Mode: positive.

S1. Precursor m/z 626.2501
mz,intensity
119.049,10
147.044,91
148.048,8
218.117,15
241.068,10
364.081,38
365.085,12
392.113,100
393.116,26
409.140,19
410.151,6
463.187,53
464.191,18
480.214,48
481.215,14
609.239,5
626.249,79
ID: Formula candidates: C35H36N3O8+, score 0.11. RT 184 s.

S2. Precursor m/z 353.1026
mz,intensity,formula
81.071,8,
86.098,3,
103.077,9,
117.092,7,
123.118,9,
131.070,62,
137.060,100,C8H9O2+
138.065,12,
145.030,5,
177.055,16,C10H9O3+ loss of C10H8O3
185.100,4,
191.072,3,
201.057,4,
202.109,6,
217.053,14,
229.125,4,
293.086,8,
307.101,4,
308.903,7,
325.112,9,
335.096,7,
336.098,3,
353.102,23,C20H17O6+ precursor
ID: Ion formula probably C20H17O6+. Possibly formed in the source. RT 178 s.

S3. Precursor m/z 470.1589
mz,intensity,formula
84.045,13,C4H6NO+
130.050,10,C5H8NO3+
147.046,6,
177.056,3,
182.027,100,C8H8NO2S+
183.033,12,
192.102,30,C11H14NO2+
193.107,3,
204.105,3,
209.066,6,C7H13O7+
220.082,7,C8H14NO6+
222.095,16,C12H16NOS+
238.089,99,C12H16NO2S+
239.096,11,
285.059,19,
304.106,7,
323.106,23,C15H19N2O4S+ loss of C5H9NO4
341.116,23,C15H21N2O5S+ loss of C5H7NO3
342.126,7,
395.127,33,C18H23N2O6S+ loss of C2H5NO2
396.137,10,
470.163,12,C20H28N3O8S+ precursor
ID: Ion C20H28N3O8S+, likely [M+H]+ of C20H27N3O8S; structure open. Class: Carboxylic acids and derivatives. RT 180 s.

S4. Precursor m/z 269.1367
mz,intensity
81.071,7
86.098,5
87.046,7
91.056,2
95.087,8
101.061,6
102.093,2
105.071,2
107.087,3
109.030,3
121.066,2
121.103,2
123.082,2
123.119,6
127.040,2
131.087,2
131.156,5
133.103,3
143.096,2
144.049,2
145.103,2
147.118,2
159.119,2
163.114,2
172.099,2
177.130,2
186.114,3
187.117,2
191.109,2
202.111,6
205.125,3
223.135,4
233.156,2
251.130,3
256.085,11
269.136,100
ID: Unassigned. RT 171 s.

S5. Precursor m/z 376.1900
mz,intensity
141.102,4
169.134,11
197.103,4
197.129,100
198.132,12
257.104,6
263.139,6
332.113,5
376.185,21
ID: By mass alone: 169.134 C9H17N2O+. Formula candidates: C16H30N3O5S+, score 0.16. RT 160 s.

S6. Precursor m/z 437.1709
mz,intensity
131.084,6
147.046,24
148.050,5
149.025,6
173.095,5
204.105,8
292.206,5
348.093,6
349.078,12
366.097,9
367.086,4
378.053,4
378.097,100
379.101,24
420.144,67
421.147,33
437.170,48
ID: Losses from the precursor: NH3 to 420.144, C3H9N to 378.097. RT 174 s.

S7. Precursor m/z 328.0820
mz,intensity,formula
79.055,5,C6H7+
81.071,21,
84.082,5,
86.098,7,
95.087,7,
101.072,6,
107.087,6,
109.103,5,
123.111,5,
123.119,23,
128.145,14,
133.102,4,
137.059,8,
143.096,8,
147.045,5,C9H7O2+ loss of C8H7NO4
167.036,62,
168.039,7,
182.094,6,
185.101,5,
187.182,13,
188.036,6,
197.081,6,
202.110,17,
225.074,9,
241.068,45,
242.077,5,
247.135,5,
284.118,35,
284.201,7,
285.067,7,
286.071,100,C15H12NO5+ loss of C2H2O
287.079,19,C15H13NO5+•
300.086,64,C16H14NO5+ loss of CO
301.094,12,
310.077,20,
328.081,28,C17H14NO6+ precursor
ID: Ion formula probably C17H14NO6+. RT 182 s.

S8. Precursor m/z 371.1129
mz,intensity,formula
137.060,100,C8H9O2+
138.063,8,
167.070,5,C9H11O3+
201.058,5,
207.066,5,C11H11O4+ loss of C9H8O3
217.053,12,
265.090,3,
292.077,3,
293.080,7,C18H13O4+ loss of C2H6O3
307.102,10,
308.104,4,
325.107,12,C19H17O5+ loss of CH2O2
326.115,3,
335.092,7,C20H15O5+ loss of 2 H2O
353.102,21,C20H17O6+ loss of H2O
354.112,5,
ID: Ion C20H19O7+, likely [M+H]+ of C20H18O7; structure open. RT 182 s.

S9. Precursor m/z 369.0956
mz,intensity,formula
123.118,4,
137.060,77,C8H9O2+
147.046,8,
167.073,6,
175.039,17,C10H7O3+ loss of C10H10O4
177.057,4,
207.065,40,C11H11O4+ loss of C9H6O3
208.072,6,
217.053,10,
259.040,8,
262.067,7,
265.089,4,
276.042,6,
279.070,14,
280.075,5,
287.034,27,
288.039,10,
290.058,7,
291.065,18,C18H11O4+ loss of C2H6O3
292.071,8,
293.086,6,
304.036,7,
307.101,10,
308.073,11,
309.078,5,
319.060,50,C19H11O5+ loss of CH6O2
320.064,14,
323.057,4,C18H11O6+ loss of C2H6O
323.091,68,C19H15O5+ loss of CH2O2
324.094,17,
325.108,12,C19H17O5+ loss of CO2
335.092,8,
351.046,5,
351.086,100,C20H15O6+ loss of H2O
352.089,30,
353.102,25,
ID: Ion formula probably C20H17O7+. This ion alone may not settle the call. RT 184 s.

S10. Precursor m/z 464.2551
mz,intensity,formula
86.098,1,
134.098,1,
152.096,1,
152.145,1,
162.130,1,
176.144,1,C12H18N+
188.143,1,C13H18N+
244.101,1,
405.217,5,C25H29N2O3+ loss of C2H5NO
406.220,2,
419.233,4,C26H31N2O3+ loss of CH3NO
420.236,2,
436.203,1,
436.259,18,C26H34N3O3+ loss of CO
437.262,7,
438.268,1,
464.254,100,C27H34N3O4+ precursor
ID: Ion C27H34N3O4+, likely [M+H]+ of C27H33N3O4; structure open. RT 193 s.
Possible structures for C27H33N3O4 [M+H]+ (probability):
  Paraherquamide b, CN1C(=O)C23CCCN2CC12CC1(C(=O)Nc4c1ccc1c4OC=CC(C)(C)O1)C(C)(C)C2C3 0.12
  Marcfortine B, CC1(C)C=COc2c(ccc3c2NC(=O)C32CC34CN5CCCCC5(CC3C2(C)C)C(=O)N4)O1 0.09
  C=C1COc2ccc3c(c2OC1)NC(=O)C31CC23CN4CCCCC4(CC2C1(C)C)C(=O)N3C 0.04
  not listed 0.75

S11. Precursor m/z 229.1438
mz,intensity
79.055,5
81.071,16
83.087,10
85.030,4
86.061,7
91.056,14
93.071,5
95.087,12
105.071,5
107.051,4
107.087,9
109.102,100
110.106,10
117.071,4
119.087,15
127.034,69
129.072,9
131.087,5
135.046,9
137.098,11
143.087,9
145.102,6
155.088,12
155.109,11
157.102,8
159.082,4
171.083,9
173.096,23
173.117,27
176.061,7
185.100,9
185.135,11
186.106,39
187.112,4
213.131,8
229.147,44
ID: Ion formula probably C12H21O4+. RT 169 s.

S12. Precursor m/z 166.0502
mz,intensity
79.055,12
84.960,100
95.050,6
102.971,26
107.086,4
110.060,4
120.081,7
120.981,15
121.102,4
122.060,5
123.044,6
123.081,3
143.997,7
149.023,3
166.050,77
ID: Reads as calcium adduct ion (CaC2H12N3O3+). RT 165 s.

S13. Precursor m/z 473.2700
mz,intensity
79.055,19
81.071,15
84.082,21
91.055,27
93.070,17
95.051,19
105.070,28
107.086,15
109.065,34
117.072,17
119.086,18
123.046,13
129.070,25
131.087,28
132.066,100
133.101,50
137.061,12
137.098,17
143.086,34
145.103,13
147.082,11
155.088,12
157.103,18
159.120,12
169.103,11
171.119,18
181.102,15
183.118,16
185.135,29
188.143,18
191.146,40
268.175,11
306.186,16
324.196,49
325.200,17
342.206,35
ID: By mass alone: 143.086 C11H11+, 133.101 C10H13+, 132.066 C5H10NO3+, 129.070 C10H9+, 119.086 C9H11+, 109.065 C7H9O+, 107.086 C8H11+, 105.070 C8H9+, 93.070 C7H9+, 91.055 C7H7+, 79.055 C6H7+. Commonly read as 91.055 (benzyl or tropylium), though other structures fit. RT 182 s.

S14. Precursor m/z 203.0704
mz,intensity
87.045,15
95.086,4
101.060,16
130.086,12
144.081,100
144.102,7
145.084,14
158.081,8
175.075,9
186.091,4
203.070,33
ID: Ion formula probably C12H11O3+. This ion alone may not settle the call. Some main peaks are unassigned, so the spectrum may be mixed. RT 172 s.

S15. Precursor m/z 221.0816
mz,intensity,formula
79.055,1,
90.978,1,
91.056,2,
97.029,4,C5H5O2+ loss of C7H8O2
105.070,22,C8H9+ loss of C4H4O4
106.074,1,
107.087,1,
119.050,1,C8H7O+ loss of C4H6O3
119.087,2,
122.098,2,
133.102,1,C10H13+ loss of C2O4
137.061,2,
147.046,2,
147.083,2,
147.119,1,
163.041,1,
163.077,1,
163.114,1,
165.093,1,
175.075,11,C11H11O2+ loss of CH2O2
175.114,2,
177.057,1,
177.093,1,
178.124,1,
193.088,1,
203.073,2,
204.102,17,
205.107,1,
221.081,100,C12H13O4+ precursor
ID: Ion formula probably C12H13O4+. RT 162 s.

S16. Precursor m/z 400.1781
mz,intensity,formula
79.055,11,C6H7+
81.071,17,
88.040,19,C3H6NO2+
93.070,21,C7H9+
95.050,18,C6H7O+
95.086,20,C7H11+
107.050,12,C7H7O+
107.086,20,C8H11+
111.044,13,C6H7O2+
119.087,10,
120.012,17,C3H6NO2S+
121.102,11,
122.027,60,C3H8NO2S+
131.086,17,C10H11+
133.103,9,
135.119,10,
139.041,30,
145.067,10,
149.096,19,C10H13O+
158.030,10,
159.083,9,
167.073,15,C12H9N+•
173.135,11,C10H21S+
197.135,9,
201.127,19,C14H17O+ loss of C5H13NO5S
215.147,17,C12H23OS+ loss of C7H7NO5
243.138,16,C16H19O2+ loss of C3H11NO4S
261.149,100,C16H21O3+ loss of C3H9NO3S
262.152,22,
306.153,11,C17H24NO2S+ loss of C2H6O4
311.131,11,C16H23O4S+ loss of C3H7NO2
315.093,10,
330.116,10,C18H20NO3S+ loss of CH10O3
382.168,53,C19H28NO5S+ loss of H2O
383.160,15,
400.178,32,C19H30NO6S+ precursor
ID: Ion C19H30NO6S+, likely [M+H]+ of C19H29NO6S; structure open. RT 163 s.
Possible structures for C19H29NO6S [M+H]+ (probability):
  CC1CCCC=CC2CC(=O)CC2C(O)C(SCC(N)C(=O)O)CC(=O)O1 (in silico) 0.11
  CC1(C)C(O)CCC2(C)C1CC(=O)CC21OC(=O)CC1SCC(N)C(=O)O (in silico) 0.04
  not listed 0.85

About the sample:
Organism: Zea mays
Mass spectrometer: Q-Exactive
Study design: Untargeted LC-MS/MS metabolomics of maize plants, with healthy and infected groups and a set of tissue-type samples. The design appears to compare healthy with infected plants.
Method: Q-Exactive LC-MS/MS
Health: healthy
Project: 3D-Maize I
MassIVE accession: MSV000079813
